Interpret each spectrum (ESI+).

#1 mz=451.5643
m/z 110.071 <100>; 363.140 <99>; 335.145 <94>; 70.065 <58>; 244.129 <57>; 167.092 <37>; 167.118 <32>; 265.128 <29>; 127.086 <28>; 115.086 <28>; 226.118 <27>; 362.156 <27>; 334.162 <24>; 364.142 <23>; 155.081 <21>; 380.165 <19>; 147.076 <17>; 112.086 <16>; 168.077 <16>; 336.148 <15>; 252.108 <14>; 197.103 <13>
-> By mass alone: 115.086 C5H11N2O+, 70.065 C4H8N+. Eluted at 139 s.

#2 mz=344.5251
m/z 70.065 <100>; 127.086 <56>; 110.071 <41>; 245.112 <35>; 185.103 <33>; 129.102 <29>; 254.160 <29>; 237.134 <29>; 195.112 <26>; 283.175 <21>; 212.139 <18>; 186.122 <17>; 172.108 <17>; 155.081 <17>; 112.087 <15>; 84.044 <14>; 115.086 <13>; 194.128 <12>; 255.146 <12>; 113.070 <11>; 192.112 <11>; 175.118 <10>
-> By mass alone: 115.086 C5H11N2O+, 70.065 C4H8N+. Eluted at 140 s.

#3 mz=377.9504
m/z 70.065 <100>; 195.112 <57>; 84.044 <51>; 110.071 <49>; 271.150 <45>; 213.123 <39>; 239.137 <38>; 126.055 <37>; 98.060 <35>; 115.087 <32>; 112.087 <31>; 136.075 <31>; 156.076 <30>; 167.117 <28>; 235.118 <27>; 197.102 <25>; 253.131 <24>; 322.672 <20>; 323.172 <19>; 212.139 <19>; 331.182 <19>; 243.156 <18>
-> By mass alone: 115.087 C5H11N2O+, 70.065 C4H8N+. Eluted at 140 s.

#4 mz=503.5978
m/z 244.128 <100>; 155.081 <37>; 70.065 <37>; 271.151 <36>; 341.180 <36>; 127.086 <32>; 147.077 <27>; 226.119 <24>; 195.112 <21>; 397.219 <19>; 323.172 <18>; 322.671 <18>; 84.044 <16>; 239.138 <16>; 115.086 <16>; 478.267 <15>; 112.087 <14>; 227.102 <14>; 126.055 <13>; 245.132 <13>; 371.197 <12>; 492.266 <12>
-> By mass alone: 115.086 C5H11N2O+, 70.065 C4H8N+. Eluted at 140 s.

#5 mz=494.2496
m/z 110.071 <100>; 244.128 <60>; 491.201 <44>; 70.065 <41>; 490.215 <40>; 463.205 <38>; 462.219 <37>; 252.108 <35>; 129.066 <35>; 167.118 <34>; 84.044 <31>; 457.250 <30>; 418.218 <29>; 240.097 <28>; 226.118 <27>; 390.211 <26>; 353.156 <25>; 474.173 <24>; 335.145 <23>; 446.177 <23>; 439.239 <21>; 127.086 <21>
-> Losses from the precursor: CH5N to 463.205. By mass alone: 70.065 C4H8N+. Eluted at 141 s.

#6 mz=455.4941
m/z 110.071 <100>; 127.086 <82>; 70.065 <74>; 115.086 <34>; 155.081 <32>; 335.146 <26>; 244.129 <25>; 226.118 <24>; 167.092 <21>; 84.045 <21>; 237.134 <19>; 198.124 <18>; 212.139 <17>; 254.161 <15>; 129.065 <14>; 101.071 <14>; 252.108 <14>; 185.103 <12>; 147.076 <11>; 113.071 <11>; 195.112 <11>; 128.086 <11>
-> Ranked ion formulas (unconfirmed): C29H63N2O+ 0.15. By mass alone: 115.086 C5H11N2O+, 101.071 C4H9N2O+, 70.065 C4H8N+. Eluted at 141 s.

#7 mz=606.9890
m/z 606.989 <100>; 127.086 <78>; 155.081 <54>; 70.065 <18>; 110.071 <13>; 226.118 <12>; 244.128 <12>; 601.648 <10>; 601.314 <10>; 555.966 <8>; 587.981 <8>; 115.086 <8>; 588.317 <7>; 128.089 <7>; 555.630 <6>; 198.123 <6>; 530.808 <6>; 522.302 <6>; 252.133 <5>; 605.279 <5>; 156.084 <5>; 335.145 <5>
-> By mass alone: 115.086 C5H11N2O+, 70.065 C4H8N+. Eluted at 142 s.

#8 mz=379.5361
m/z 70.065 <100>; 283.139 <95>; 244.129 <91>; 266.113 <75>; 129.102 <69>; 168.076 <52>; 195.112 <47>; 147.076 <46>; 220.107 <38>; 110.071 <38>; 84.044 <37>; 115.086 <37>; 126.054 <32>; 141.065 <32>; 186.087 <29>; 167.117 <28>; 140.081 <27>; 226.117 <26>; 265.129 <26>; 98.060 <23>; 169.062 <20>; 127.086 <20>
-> By mass alone: 115.086 C5H11N2O+, 70.065 C4H8N+. Eluted at 142 s.

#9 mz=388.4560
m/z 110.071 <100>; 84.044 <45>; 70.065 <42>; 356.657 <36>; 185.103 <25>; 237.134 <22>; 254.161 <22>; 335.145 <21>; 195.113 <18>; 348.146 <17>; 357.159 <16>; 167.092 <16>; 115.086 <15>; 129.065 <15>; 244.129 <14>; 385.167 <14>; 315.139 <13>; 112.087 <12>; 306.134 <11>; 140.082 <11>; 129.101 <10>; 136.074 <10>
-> By mass alone: 115.086 C5H11N2O+, 70.065 C4H8N+. Eluted at 144 s.

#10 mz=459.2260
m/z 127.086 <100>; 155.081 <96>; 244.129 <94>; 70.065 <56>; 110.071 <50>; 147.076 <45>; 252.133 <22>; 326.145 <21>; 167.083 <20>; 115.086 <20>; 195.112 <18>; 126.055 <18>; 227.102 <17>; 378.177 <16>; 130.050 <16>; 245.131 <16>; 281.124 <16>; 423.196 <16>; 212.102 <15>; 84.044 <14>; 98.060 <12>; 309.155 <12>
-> Ion formula probably C18H31N6O8+. Another ion of the same compound would help confirm this. Eluted at 144 s.
Fragment ions: 70.065 = C4H8N+; 84.044 = C4H6NO+; 98.060 = C5H8NO+; 110.071 = C5H8N3+; 115.086 = C5H11N2O+; 126.055 = C6H8NO2+; 127.086 = C6H11N2O+; 130.050 = C5H8NO3+; 147.076 = C5H11N2O3+; 155.081 = C7H11N2O2+; 167.083 = C8H11N2O2+; 195.112 = C10H15N2O2+; 244.129 = C10H18N3O4+; 326.145 = C13H20N5O5+ (loss of C5H11NO3); 378.177 = C17H24N5O5+ (loss of CH7NO3); 423.196 = C18H27N6O6+ (loss of 2 H2O)

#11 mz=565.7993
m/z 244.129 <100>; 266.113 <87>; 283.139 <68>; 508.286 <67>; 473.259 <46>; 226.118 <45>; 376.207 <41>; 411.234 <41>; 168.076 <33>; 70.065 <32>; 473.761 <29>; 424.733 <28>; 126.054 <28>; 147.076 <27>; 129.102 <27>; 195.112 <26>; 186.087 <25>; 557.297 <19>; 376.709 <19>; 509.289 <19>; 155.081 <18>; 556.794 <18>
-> By mass alone: 70.065 C4H8N+. Eluted at 144 s.

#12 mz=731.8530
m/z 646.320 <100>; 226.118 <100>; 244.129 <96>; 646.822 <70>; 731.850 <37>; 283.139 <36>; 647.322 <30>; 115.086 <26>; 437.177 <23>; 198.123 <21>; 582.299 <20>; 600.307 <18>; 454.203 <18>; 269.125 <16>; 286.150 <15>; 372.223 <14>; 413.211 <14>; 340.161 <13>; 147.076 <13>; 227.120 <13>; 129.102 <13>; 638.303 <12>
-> By mass alone: 115.086 C5H11N2O+. Eluted at 145 s.

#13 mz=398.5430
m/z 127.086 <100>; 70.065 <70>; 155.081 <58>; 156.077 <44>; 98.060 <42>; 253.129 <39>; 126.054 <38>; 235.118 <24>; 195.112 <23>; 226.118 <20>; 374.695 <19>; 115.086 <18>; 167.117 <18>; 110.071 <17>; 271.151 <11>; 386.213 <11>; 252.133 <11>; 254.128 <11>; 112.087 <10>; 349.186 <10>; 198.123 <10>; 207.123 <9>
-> By mass alone: 115.086 C5H11N2O+, 70.065 C4H8N+. Eluted at 146 s.

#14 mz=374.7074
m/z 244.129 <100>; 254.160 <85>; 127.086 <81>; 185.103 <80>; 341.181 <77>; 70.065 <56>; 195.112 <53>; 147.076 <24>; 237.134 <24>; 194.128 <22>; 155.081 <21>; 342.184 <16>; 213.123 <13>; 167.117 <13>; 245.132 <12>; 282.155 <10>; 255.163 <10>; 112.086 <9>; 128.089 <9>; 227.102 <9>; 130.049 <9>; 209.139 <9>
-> By mass alone: 70.065 C4H8N+. Eluted at 146 s.

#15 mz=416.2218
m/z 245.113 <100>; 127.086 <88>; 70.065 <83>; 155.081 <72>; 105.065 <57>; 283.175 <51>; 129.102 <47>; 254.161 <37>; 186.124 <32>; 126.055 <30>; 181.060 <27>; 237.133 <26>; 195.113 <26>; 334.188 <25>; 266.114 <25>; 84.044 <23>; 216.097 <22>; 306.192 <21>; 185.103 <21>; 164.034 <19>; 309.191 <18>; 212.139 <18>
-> Ranked ion formulas (unconfirmed): C19H34N3O5S+ 0.13. By mass alone: 70.065 C4H8N+. Eluted at 147 s.

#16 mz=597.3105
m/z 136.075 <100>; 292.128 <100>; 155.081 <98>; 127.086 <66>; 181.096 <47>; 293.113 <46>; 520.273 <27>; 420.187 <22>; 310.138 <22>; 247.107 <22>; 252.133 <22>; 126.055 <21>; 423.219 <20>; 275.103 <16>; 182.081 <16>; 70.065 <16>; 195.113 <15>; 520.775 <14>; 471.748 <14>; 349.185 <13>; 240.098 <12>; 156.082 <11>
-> By mass alone: 70.065 C4H8N+. Eluted at 147 s.

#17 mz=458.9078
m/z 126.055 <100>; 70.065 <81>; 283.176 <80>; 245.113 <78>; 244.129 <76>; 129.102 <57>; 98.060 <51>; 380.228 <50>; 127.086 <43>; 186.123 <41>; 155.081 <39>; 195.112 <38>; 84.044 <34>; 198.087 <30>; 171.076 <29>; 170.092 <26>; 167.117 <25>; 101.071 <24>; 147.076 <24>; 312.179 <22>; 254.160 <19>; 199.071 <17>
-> By mass alone: 101.071 C4H9N2O+, 70.065 C4H8N+. Eluted at 147 s.

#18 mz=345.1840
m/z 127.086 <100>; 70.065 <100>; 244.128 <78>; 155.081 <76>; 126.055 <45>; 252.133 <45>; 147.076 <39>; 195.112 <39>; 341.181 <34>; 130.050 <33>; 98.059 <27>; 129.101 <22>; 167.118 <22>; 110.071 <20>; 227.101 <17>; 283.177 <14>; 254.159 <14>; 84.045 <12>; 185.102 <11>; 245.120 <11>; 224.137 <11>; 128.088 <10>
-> By mass alone: 70.065 C4H8N+. Eluted at 148 s.

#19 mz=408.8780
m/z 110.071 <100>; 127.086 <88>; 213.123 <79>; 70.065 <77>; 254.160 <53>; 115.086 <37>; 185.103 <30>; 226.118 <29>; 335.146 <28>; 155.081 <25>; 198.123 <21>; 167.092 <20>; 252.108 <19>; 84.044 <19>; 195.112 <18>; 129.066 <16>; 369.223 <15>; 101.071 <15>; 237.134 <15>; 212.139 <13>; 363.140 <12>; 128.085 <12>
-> By mass alone: 115.086 C5H11N2O+, 101.071 C4H9N2O+, 70.065 C4H8N+. Eluted at 149 s.

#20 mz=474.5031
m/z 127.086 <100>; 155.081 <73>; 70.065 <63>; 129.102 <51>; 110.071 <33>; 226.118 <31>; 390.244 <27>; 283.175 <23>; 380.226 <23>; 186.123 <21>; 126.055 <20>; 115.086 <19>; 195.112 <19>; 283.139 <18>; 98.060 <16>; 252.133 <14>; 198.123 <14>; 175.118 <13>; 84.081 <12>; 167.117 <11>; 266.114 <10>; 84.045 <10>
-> By mass alone: 115.086 C5H11N2O+, 84.081 C5H10N+, 70.065 C4H8N+. Eluted at 149 s.

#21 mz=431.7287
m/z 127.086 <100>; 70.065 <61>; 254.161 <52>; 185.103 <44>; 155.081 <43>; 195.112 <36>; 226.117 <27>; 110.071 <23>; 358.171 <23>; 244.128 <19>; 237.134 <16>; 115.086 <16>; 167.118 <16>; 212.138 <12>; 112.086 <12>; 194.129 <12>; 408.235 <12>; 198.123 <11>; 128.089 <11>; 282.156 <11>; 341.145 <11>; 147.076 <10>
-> By mass alone: 115.086 C5H11N2O+, 70.065 C4H8N+. Eluted at 150 s.

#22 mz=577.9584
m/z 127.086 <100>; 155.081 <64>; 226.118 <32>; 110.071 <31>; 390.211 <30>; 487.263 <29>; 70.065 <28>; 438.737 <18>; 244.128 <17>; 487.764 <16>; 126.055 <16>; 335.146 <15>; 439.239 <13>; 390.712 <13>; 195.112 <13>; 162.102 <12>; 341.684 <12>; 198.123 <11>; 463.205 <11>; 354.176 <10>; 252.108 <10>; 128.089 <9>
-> By mass alone: 70.065 C4H8N+. Eluted at 150 s.

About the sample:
Sample origin: Homo sapiens
MS platform: maXis
Material: saliva
Time: time point 9
Extract: methanol
Data set: SEED - Saliva Metabolomics
MassIVE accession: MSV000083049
